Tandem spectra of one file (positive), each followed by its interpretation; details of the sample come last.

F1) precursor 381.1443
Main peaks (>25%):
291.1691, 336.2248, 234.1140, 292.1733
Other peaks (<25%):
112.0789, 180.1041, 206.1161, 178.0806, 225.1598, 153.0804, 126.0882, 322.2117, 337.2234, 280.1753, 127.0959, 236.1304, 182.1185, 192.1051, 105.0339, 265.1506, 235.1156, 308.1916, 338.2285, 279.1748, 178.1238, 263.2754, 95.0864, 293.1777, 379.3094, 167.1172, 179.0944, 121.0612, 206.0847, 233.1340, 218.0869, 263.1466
Low-mass fragments fit 95.0864 C7H11+. RT 1196 s.

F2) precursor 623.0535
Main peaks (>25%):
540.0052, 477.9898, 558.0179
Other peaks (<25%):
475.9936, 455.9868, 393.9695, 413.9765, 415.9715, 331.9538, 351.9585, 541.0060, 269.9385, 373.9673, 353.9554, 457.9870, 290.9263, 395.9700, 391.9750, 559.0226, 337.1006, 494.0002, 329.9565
Formula candidates: C17H25N2O19P2+ 0.15. RT 1156 s.

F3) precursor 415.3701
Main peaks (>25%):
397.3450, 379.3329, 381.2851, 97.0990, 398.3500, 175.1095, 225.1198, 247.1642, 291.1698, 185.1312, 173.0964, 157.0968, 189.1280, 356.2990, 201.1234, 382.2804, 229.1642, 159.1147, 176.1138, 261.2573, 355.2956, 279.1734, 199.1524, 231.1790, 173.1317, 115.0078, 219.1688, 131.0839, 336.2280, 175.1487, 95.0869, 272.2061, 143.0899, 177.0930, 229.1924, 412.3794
Losses from the precursor: C3H9N to 356.2990. Low-mass fragments fit 95.0869 C7H11+. RT 1166 s.

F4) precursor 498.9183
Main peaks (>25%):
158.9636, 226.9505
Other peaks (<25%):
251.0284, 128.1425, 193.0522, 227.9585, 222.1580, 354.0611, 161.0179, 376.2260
Reads as inorganic or metal-containing ion. Confidence 0.80. RT 1210 s.

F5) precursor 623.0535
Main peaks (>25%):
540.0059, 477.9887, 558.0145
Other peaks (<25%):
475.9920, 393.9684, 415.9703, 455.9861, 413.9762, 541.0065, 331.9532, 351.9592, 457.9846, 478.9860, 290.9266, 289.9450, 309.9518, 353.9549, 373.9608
Formula candidates: C17H25N2O19P2+ 0.13. RT 1244 s.

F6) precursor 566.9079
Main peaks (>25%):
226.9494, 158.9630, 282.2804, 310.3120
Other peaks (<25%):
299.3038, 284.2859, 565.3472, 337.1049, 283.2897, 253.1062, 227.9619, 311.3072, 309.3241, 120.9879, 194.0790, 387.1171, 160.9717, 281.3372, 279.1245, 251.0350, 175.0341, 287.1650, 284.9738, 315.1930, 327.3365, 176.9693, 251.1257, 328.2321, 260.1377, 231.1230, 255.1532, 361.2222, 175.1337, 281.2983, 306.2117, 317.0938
Reads as inorganic or metal-containing ion. This scan alone may not settle the call. Confidence 0.76. RT 1209 s.

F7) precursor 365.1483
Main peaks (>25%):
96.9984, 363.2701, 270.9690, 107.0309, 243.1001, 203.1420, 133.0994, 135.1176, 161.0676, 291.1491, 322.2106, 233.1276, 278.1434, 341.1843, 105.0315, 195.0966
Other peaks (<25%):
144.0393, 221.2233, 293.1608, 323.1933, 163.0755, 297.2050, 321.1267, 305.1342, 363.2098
Losses from the precursor: C2H2O3 to 291.1491. Low-mass fragments fit 135.1176 C10H15+. RT 1183 s.

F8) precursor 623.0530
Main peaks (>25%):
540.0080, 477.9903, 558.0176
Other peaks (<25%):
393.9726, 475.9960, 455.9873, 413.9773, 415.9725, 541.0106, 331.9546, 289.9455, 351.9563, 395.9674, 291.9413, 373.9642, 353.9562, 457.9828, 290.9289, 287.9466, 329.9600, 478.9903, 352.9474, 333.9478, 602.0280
Formula candidates: C17H25N2O19P2+ 0.15. RT 1123 s.

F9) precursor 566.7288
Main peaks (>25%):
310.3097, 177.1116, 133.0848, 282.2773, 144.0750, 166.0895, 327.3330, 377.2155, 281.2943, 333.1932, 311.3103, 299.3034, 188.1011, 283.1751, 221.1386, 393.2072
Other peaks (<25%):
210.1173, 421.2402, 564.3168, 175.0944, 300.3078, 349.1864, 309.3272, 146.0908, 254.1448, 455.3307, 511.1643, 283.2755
Low-mass fragments fit 146.0908 C5H12N3O2+, 144.0750 C5H10N3O2+. RT 1169 s.

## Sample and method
Source given for the study: Colostethus panamansis
Instrument: maXis
Setting: ventral skin
Medium: R2A broth
Extract: ethyl acetate
Title: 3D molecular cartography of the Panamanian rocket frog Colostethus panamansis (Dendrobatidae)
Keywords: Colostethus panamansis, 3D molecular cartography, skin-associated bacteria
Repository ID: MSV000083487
